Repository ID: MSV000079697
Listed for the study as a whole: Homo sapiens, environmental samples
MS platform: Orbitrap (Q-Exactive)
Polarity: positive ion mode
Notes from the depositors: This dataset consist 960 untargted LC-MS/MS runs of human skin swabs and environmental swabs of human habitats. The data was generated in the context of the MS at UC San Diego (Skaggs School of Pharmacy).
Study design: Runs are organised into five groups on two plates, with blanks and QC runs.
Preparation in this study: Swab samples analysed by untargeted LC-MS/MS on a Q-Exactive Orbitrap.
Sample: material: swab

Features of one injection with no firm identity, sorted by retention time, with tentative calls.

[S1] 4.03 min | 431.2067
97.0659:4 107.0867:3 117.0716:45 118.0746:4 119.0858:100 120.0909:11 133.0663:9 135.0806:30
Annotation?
The ion is C24H31O7+. A better scan would help confirm this. Confidence 0.97.
Peaks: 119.0858: C9H11+; 135.0806: C9H11O+

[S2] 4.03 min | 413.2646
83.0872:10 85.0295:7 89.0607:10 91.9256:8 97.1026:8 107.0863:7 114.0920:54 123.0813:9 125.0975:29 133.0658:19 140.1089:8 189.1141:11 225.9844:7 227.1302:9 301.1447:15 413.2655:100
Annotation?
The ion is C24H38NaO4+. A better scan would help confirm this.

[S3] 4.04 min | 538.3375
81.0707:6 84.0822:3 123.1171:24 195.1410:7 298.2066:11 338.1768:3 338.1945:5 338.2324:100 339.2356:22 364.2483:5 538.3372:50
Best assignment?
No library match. Formula: undetermined. Fragments with one fitting formula: 81.0707 C6H9+.
